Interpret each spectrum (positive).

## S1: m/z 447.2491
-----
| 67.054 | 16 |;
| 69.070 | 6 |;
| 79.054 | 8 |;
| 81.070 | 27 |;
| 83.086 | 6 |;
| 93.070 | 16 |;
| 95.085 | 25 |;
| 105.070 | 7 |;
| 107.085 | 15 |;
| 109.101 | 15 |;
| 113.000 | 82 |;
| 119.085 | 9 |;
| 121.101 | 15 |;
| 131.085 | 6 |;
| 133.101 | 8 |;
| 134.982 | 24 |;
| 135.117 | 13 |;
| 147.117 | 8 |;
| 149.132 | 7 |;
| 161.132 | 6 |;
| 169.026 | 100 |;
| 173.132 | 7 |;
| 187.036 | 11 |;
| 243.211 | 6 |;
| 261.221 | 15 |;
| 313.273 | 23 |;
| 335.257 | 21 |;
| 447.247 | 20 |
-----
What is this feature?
Ion formula probably C22H40O7P+. Estimated probability 0.58. tR 12.1 min.
Candidates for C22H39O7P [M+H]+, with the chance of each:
  CCC=CCC=CCC=CCCCCCCCC(=O)OCC(O)COP(=O)(O)OC (in silico): 0.15
  not listed: 0.85
Peak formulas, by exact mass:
  m/z 67.054 C5H7+
  m/z 69.070 C5H9+
  m/z 79.054 C6H7+
  m/z 81.070 C6H9+
  m/z 83.086 C6H11+
  m/z 93.070 C7H9+
  m/z 95.085 C7H11+
  m/z 105.070 C8H9+
  m/z 107.085 C8H11+
  m/z 109.101 C8H13+
  m/z 113.000 CH6O4P+
  m/z 119.085 C9H11+
  m/z 121.101 C9H13+
  m/z 131.085 C10H11+
  m/z 133.101 C10H13+
  m/z 135.117 C10H15+
  m/z 147.117 C11H15+
  m/z 149.132 C11H17+
  m/z 161.132 C12H17+
  m/z 169.026 C4H10O5P+
  m/z 173.132 C13H17+
  m/z 187.036 C4H12O6P+
  m/z 243.211 C18H27+
  m/z 261.221 C18H29O+
  m/z 313.273 C19H37O3+
  m/z 335.257 C21H35O3+
  m/z 447.247 C22H40O7P+ precursor

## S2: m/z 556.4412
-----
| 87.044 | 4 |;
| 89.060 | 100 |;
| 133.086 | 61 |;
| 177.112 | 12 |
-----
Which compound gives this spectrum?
Likely Octaethylene glycol monododecyl ether, CCCCCCCCCCCCOCCOCCOCCOCCOCCOCCOCCOCCO or a close isomer (C28H58O9, [M+NH4]+). Class: Organooxygen compounds. Estimated probability 0.71. tR 12.1 min.
Candidates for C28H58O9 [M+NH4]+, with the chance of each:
  Octaethylene glycol monododecyl ether, CCCCCCCCCCCCOCCOCCOCCOCCOCCOCCOCCOCCO: 0.71
  not listed: 0.29
Peak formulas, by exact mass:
  m/z 87.044 C4H7O2+
  m/z 89.060 C4H9O2+
  m/z 133.086 C6H13O3+
  m/z 177.112 C8H17O4+

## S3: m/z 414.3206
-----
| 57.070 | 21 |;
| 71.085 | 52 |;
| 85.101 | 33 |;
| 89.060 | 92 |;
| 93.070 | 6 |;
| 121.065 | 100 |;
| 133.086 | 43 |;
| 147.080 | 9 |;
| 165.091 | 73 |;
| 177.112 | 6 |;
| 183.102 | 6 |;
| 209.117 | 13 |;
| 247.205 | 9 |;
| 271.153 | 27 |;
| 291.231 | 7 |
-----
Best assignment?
Tentatively nonoxynol 4, CCCCCCCCCc1ccc(OCCOCCOCCOCCO)cc1 or a related isomer (C23H40O5, [M+NH4]+). Estimated probability 0.51. tR 12.1 min.
Candidates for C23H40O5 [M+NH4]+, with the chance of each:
  CCCCCCC(C)(C)c1ccc(OCCOCCOCCOCCO)cc1: 0.30
  nonoxynol 4, CCCCCCCCCc1ccc(OCCOCCOCCOCCO)cc1: 0.15
  not listed: 0.55
Peak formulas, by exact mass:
  m/z 57.070 C4H9+
  m/z 71.085 C5H11+
  m/z 85.101 C6H13+
  m/z 93.070 C7H9+
  m/z 121.065 C8H9O+
  m/z 147.080 C10H11O+
  m/z 165.091 C10H13O2+
  m/z 183.102 C10H15O3+
  m/z 209.117 C12H17O3+
  m/z 271.153 C14H23O5+

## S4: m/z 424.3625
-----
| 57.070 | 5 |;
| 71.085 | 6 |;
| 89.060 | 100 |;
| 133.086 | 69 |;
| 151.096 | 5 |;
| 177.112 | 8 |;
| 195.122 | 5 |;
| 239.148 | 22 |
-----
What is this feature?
Likely Laureth-5, CCCCCCCCCCCCOCCOCCOCCOCCOCCO or a close isomer (C22H46O6, [M+NH4]+). Class: Organooxygen compounds. Estimated probability 0.77. tR 12.2 min.
Candidates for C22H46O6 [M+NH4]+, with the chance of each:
  Laureth-5, CCCCCCCCCCCCOCCOCCOCCOCCOCCO: 0.49
  CCCCCCCCCCC(C)OCCOCCOCCOCCOCCO: 0.17
  CCCCCCCCCC(CC)OCCOCCOCCOCCOCCO: 0.09
  CCCCCCCC(CCCC)OCCOCCOCCOCCOCCO: 0.04
  not listed: 0.21
Peak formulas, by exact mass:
  m/z 57.070 C4H9+
  m/z 71.085 C5H11+
  m/z 151.096 C6H15O4+
  m/z 195.122 C8H19O5+
  m/z 239.148 C10H23O6+

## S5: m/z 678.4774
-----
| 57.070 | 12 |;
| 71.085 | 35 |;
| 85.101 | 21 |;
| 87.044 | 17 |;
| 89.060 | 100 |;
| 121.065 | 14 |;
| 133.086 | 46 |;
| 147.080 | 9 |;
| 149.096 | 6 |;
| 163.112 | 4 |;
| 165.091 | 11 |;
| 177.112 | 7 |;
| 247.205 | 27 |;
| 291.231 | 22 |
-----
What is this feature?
Tentatively CC(C)CCCCCCc1ccc(OCCOCCOCCOCCOCCOCCOCCOCCOCCOCCO)cc1 or a related isomer (C35H64O11, [M+NH4]+). Class: Phenol ethers. Estimated probability 0.52. tR 12.2 min.
Candidates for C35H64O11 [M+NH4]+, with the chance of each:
  CCCCCCCCCc1ccc(OCCOCCOCCOCCOCCOCCOCCOCCOCCOCCO)cc1: 0.29
  CCCCCCC(C)(C)c1ccc(OCCOCCOCCOCCOCCOCCOCCOCCOCCOCCO)cc1: 0.14
  CC(C)C(C)CC(C)(C)c1ccc(OCCOCCOCCOCCOCCOCCOCCOCCOCCOCCO)cc1: 0.06
  CC(C)CCCCCCc1ccc(OCCOCCOCCOCCOCCOCCOCCOCCOCCOCCO)cc1: 0.03
  not listed: 0.48
Peak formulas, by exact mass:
  m/z 57.070 C4H9+
  m/z 71.085 C5H11+
  m/z 85.101 C6H13+
  m/z 87.044 C4H7O2+
  m/z 89.060 C4H9O2+
  m/z 121.065 C8H9O+
  m/z 133.086 C6H13O3+
  m/z 147.080 C10H11O+
  m/z 149.096 C10H13O+
  m/z 163.112 C11H15O+
  m/z 165.091 C10H13O2+
  m/z 177.112 C8H17O4+
  m/z 247.205 C17H27O+
  m/z 291.231 C19H31O2+

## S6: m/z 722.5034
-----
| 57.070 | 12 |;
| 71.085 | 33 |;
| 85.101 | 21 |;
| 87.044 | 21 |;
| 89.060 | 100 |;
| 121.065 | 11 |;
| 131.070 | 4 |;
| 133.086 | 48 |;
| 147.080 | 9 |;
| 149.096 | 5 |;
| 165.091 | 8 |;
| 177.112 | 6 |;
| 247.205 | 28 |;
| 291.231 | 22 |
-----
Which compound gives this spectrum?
Tentatively CCCCCCCCCc1ccc(OCCOCCOCCOCCOCCOCCOCCOCCOCCOCCOCCO)cc1 or a related isomer (C37H68O12, [M+NH4]+). Class: Phenol ethers. Estimated probability 0.53. tR 12.2 min.
Candidates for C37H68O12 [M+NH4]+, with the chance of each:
  CCCCCCCCCc1ccc(OCCOCCOCCOCCOCCOCCOCCOCCOCCOCCOCCO)cc1: 0.37
  CCCCCCC(C)(C)c1ccc(OCCOCCOCCOCCOCCOCCOCCOCCOCCOCCOCCO)cc1: 0.11
  CCC(C)CCC(CC)c1ccc(OCCOCCOCCOCCOCCOCCOCCOCCOCCOCCOCCO)cc1: 0.06
  not listed: 0.46
Peak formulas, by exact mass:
  m/z 57.070 C4H9+
  m/z 71.085 C5H11+
  m/z 85.101 C6H13+
  m/z 87.044 C4H7O2+
  m/z 89.060 C4H9O2+
  m/z 121.065 C8H9O+
  m/z 131.070 C6H11O3+
  m/z 133.086 C6H13O3+
  m/z 147.080 C10H11O+
  m/z 149.096 C10H13O+
  m/z 165.091 C10H13O2+
  m/z 177.112 C8H17O4+
  m/z 247.205 C17H27O+
  m/z 291.231 C19H31O2+

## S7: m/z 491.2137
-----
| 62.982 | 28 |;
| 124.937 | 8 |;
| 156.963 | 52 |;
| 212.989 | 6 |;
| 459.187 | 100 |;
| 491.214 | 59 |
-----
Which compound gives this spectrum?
Mass differences fit CH4O to 459.187. Tentative formulas, best first: C24H35N4O3S2+ 0.09. tR 12.2 min.

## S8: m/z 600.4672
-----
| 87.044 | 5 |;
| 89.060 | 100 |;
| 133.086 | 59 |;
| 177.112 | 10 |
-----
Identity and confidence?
Likely Polidocanol, CCCCCCCCCCCCOCCOCCOCCOCCOCCOCCOCCOCCOCCO or a close isomer (C30H62O10, [M+NH4]+). Class: Organooxygen compounds. Estimated probability 0.86. tR 12.2 min.
Candidates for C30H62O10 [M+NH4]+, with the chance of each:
  Polidocanol, CCCCCCCCCCCCOCCOCCOCCOCCOCCOCCOCCOCCOCCO: 0.86
  not listed: 0.14
Peak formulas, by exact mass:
  m/z 87.044 C4H7O2+
  m/z 89.060 C4H9O2+
  m/z 133.086 C6H13O3+
  m/z 177.112 C8H17O4+

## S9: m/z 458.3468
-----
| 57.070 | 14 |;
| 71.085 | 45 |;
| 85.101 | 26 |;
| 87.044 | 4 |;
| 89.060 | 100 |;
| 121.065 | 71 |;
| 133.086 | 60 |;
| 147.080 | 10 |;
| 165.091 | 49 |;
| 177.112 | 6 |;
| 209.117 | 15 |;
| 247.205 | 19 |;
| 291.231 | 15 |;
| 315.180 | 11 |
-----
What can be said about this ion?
Tentatively CCCCCCCCCc1ccc(OCCOCCOCCOCCOCCO)cc1 or a related isomer (C25H44O6, [M+NH4]+). Class: Benzene and substituted derivatives. Estimated probability 0.51. tR 12.2 min.
Candidates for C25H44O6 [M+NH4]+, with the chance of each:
  CCCCCCCCCc1ccc(OCCOCCOCCOCCOCCO)cc1: 0.17
  CCCCCCC(C)(C)c1ccc(OCCOCCOCCOCCOCCO)cc1: 0.13
  not listed: 0.70
Peak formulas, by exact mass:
  m/z 57.070 C4H9+
  m/z 71.085 C5H11+
  m/z 85.101 C6H13+
  m/z 87.044 C4H7O2+
  m/z 121.065 C8H9O+
  m/z 147.080 C10H11O+
  m/z 165.091 C10H13O2+
  m/z 209.117 C12H17O3+
  m/z 247.205 C17H27O+
  m/z 315.180 C16H27O6+

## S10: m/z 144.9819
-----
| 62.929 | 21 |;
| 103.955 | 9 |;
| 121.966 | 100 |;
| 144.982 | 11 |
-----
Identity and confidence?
Reads as inorganic or metal-containing ion. Estimated probability 0.80. tR 12.2 min.

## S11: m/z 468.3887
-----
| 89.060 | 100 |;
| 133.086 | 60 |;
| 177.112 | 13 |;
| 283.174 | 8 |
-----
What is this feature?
Ion C24H54NO7+, likely [M+NH4]+ of C24H50O7; structure open. Class: Organooxygen compounds. Estimated probability 0.83. tR 12.2 min.
Candidates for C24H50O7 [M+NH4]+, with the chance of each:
  Hexaethylene glycol monododecyl ether, CCCCCCCCCCCCOCCOCCOCCOCCOCCOCCO: 0.38
  CCCCCCCCCCC(C)OCCOCCOCCOCCOCCOCCO (in silico): 0.05
  not listed: 0.57
Peak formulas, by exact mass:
  m/z 283.174 C12H27O7+

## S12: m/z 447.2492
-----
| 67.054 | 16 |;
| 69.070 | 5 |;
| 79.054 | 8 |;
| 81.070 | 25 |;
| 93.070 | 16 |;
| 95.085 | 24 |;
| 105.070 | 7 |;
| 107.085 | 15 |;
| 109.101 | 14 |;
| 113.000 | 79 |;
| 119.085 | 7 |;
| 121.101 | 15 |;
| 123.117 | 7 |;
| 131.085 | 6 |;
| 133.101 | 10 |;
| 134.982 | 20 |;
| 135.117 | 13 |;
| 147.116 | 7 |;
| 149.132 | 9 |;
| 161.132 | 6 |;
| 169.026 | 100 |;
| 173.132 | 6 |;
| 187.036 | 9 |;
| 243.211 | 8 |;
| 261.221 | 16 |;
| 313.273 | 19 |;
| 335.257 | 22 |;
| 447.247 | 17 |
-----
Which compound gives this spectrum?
Ion formula probably C22H40O7P+. Estimated probability 0.58. tR 12.2 min.
Candidates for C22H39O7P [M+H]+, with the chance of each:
  CCC=CCC=CCC=CCCCCCCCC(=O)OCC(O)COP(=O)(O)OC (in silico): 0.15
  not listed: 0.85
Peak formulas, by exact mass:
  m/z 67.054 C5H7+
  m/z 69.070 C5H9+
  m/z 79.054 C6H7+
  m/z 81.070 C6H9+
  m/z 93.070 C7H9+
  m/z 95.085 C7H11+
  m/z 105.070 C8H9+
  m/z 107.085 C8H11+
  m/z 109.101 C8H13+
  m/z 113.000 CH6O4P+
  m/z 119.085 C9H11+
  m/z 121.101 C9H13+
  m/z 123.117 C9H15+
  m/z 131.085 C10H11+
  m/z 133.101 C10H13+
  m/z 135.117 C10H15+
  m/z 147.116 C11H15+
  m/z 149.132 C11H17+
  m/z 161.132 C12H17+
  m/z 169.026 C4H10O5P+
  m/z 173.132 C13H17+
  m/z 187.036 C4H12O6P+
  m/z 243.211 C18H27+
  m/z 261.221 C18H29O+
  m/z 313.273 C19H37O3+
  m/z 335.257 C21H35O3+
  m/z 447.247 C22H40O7P+ precursor

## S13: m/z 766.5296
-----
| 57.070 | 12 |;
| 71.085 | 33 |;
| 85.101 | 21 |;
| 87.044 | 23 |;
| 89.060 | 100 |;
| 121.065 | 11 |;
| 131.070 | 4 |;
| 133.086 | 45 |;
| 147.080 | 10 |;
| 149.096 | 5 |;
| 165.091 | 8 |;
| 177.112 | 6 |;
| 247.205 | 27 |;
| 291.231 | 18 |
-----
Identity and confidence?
Tentatively CCCCCCCCCc1ccc(OCCOCCOCCOCCOCCOCCOCCOCCOCCOCCOCCOCCO)cc1 or a related isomer (C39H72O13, [M+NH4]+). Class: Phenol ethers. Estimated probability 0.53. tR 12.2 min.
Candidates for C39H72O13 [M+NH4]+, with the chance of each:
  CCCCCCCCCc1ccc(OCCOCCOCCOCCOCCOCCOCCOCCOCCOCCOCCOCCO)cc1: 0.30
  CCCCCCC(C)(C)c1ccc(OCCOCCOCCOCCOCCOCCOCCOCCOCCOCCOCCOCCO)cc1: 0.10
  CCC(C)CCC(CC)c1ccc(OCCOCCOCCOCCOCCOCCOCCOCCOCCOCCOCCOCCO)cc1: 0.06
  CCCCC(CCCC)c1ccc(OCCOCCOCCOCCOCCOCCOCCOCCOCCOCCOCCOCCO)cc1: 0.03
  not listed: 0.51
Peak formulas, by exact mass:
  m/z 57.070 C4H9+
  m/z 71.085 C5H11+
  m/z 85.101 C6H13+
  m/z 87.044 C4H7O2+
  m/z 89.060 C4H9O2+
  m/z 121.065 C8H9O+
  m/z 131.070 C6H11O3+
  m/z 133.086 C6H13O3+
  m/z 147.080 C10H11O+
  m/z 149.096 C10H13O+
  m/z 165.091 C10H13O2+
  m/z 177.112 C8H17O4+
  m/z 247.205 C17H27O+
  m/z 291.231 C19H31O2+

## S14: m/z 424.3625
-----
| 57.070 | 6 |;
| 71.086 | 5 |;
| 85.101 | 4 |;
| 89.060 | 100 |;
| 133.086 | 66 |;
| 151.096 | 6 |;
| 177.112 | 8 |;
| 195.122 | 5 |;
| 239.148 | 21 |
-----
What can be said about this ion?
Likely Laureth-5, CCCCCCCCCCCCOCCOCCOCCOCCOCCO or a close isomer (C22H46O6, [M+NH4]+). Class: Organooxygen compounds. Estimated probability 0.77. tR 12.2 min.
Candidates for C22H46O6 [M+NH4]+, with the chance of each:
  Laureth-5, CCCCCCCCCCCCOCCOCCOCCOCCOCCO: 0.49
  CCCCCCCCCCC(C)OCCOCCOCCOCCOCCO: 0.17
  CCCCCCCCCC(CC)OCCOCCOCCOCCOCCO: 0.09
  CCCCCCCC(CCCC)OCCOCCOCCOCCOCCO: 0.04
  not listed: 0.21
Peak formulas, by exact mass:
  m/z 57.070 C4H9+
  m/z 71.086 C5H11+
  m/z 85.101 C6H13+
  m/z 151.096 C6H15O4+
  m/z 195.122 C8H19O5+
  m/z 239.148 C10H23O6+

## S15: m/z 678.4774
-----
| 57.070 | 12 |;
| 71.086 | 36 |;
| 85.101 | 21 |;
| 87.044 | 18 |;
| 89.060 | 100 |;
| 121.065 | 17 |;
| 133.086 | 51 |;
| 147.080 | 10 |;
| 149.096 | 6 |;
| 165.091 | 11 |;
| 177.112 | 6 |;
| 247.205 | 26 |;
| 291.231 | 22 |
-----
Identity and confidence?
Tentatively CC(C)CCCCCCc1ccc(OCCOCCOCCOCCOCCOCCOCCOCCOCCOCCO)cc1 or a related isomer (C35H64O11, [M+NH4]+). Class: Phenol ethers. Estimated probability 0.52. tR 12.2 min.
Candidates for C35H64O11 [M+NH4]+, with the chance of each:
  CCCCCCCCCc1ccc(OCCOCCOCCOCCOCCOCCOCCOCCOCCOCCO)cc1: 0.29
  CCCCCCC(C)(C)c1ccc(OCCOCCOCCOCCOCCOCCOCCOCCOCCOCCO)cc1: 0.14
  CC(C)C(C)CC(C)(C)c1ccc(OCCOCCOCCOCCOCCOCCOCCOCCOCCOCCO)cc1: 0.06
  CC(C)CCCCCCc1ccc(OCCOCCOCCOCCOCCOCCOCCOCCOCCOCCO)cc1: 0.03
  not listed: 0.48
Peak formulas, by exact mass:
  m/z 57.070 C4H9+
  m/z 71.086 C5H11+
  m/z 85.101 C6H13+
  m/z 87.044 C4H7O2+
  m/z 89.060 C4H9O2+
  m/z 121.065 C8H9O+
  m/z 133.086 C6H13O3+
  m/z 147.080 C10H11O+
  m/z 149.096 C10H13O+
  m/z 165.091 C10H13O2+
  m/z 177.112 C8H17O4+
  m/z 247.205 C17H27O+
  m/z 291.231 C19H31O2+

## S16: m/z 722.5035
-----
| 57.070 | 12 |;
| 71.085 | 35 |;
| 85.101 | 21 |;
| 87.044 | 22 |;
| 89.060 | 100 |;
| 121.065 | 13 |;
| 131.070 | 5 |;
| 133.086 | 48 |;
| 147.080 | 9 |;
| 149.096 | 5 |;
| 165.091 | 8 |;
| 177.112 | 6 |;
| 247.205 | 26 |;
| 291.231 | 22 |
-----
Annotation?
Tentatively CCCCCCCCCc1ccc(OCCOCCOCCOCCOCCOCCOCCOCCOCCOCCOCCO)cc1 or a related isomer (C37H68O12, [M+NH4]+). Class: Phenol ethers. Estimated probability 0.53. tR 12.2 min.
Candidates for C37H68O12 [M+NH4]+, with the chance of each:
  CCCCCCCCCc1ccc(OCCOCCOCCOCCOCCOCCOCCOCCOCCOCCOCCO)cc1: 0.37
  CCCCCCC(C)(C)c1ccc(OCCOCCOCCOCCOCCOCCOCCOCCOCCOCCOCCO)cc1: 0.11
  CCC(C)CCC(CC)c1ccc(OCCOCCOCCOCCOCCOCCOCCOCCOCCOCCOCCO)cc1: 0.06
  not listed: 0.46
Peak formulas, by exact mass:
  m/z 57.070 C4H9+
  m/z 71.085 C5H11+
  m/z 85.101 C6H13+
  m/z 87.044 C4H7O2+
  m/z 89.060 C4H9O2+
  m/z 121.065 C8H9O+
  m/z 131.070 C6H11O3+
  m/z 133.086 C6H13O3+
  m/z 147.080 C10H11O+
  m/z 149.096 C10H13O+
  m/z 165.091 C10H13O2+
  m/z 177.112 C8H17O4+
  m/z 247.205 C17H27O+
  m/z 291.231 C19H31O2+

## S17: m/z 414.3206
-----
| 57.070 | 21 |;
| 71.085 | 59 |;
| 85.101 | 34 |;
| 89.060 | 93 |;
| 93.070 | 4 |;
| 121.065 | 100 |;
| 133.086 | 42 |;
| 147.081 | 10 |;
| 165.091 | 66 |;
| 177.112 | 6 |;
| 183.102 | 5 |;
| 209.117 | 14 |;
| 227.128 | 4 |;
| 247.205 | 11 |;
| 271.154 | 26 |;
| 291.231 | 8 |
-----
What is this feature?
Tentatively nonoxynol 4, CCCCCCCCCc1ccc(OCCOCCOCCOCCO)cc1 or a related isomer (C23H40O5, [M+NH4]+). Estimated probability 0.51. tR 12.2 min.
Candidates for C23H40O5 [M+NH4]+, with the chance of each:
  CCCCCCC(C)(C)c1ccc(OCCOCCOCCOCCO)cc1: 0.30
  nonoxynol 4, CCCCCCCCCc1ccc(OCCOCCOCCOCCO)cc1: 0.15
  not listed: 0.55
Peak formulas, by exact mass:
  m/z 57.070 C4H9+
  m/z 71.085 C5H11+
  m/z 85.101 C6H13+
  m/z 93.070 C7H9+
  m/z 121.065 C8H9O+
  m/z 147.081 C10H11O+
  m/z 165.091 C10H13O2+
  m/z 183.102 C10H15O3+
  m/z 209.117 C12H17O3+
  m/z 227.128 C12H19O4+
  m/z 271.154 C14H23O5+

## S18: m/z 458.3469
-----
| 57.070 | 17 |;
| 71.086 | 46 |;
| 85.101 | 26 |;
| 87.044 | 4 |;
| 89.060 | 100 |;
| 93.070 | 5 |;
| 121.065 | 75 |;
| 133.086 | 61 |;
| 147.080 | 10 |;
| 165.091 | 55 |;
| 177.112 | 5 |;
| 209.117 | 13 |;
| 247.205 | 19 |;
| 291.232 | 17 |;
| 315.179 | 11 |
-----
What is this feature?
Tentatively CCCCCCCCCc1ccc(OCCOCCOCCOCCOCCO)cc1 or a related isomer (C25H44O6, [M+NH4]+). Class: Benzene and substituted derivatives. Estimated probability 0.51. tR 12.2 min.
Candidates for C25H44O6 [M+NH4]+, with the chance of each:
  CCCCCCCCCc1ccc(OCCOCCOCCOCCOCCO)cc1: 0.17
  CCCCCCC(C)(C)c1ccc(OCCOCCOCCOCCOCCO)cc1: 0.13
  not listed: 0.70
Peak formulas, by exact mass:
  m/z 57.070 C4H9+
  m/z 71.086 C5H11+
  m/z 85.101 C6H13+
  m/z 87.044 C4H7O2+
  m/z 93.070 C7H9+
  m/z 121.065 C8H9O+
  m/z 147.080 C10H11O+
  m/z 165.091 C10H13O2+
  m/z 209.117 C12H17O3+
  m/z 247.205 C17H27O+
  m/z 315.179 C16H27O6+

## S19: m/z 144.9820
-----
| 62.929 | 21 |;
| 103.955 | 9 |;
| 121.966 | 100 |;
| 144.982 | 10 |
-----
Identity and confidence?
Reads as inorganic or metal-containing ion. Estimated probability 0.80. tR 12.2 min.

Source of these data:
Organism or sample type: Nicotiana benthamiana
MS platform: Q Exactive
Run details: genotype: transient expression of PmSPS1 and CYP719A26
Study: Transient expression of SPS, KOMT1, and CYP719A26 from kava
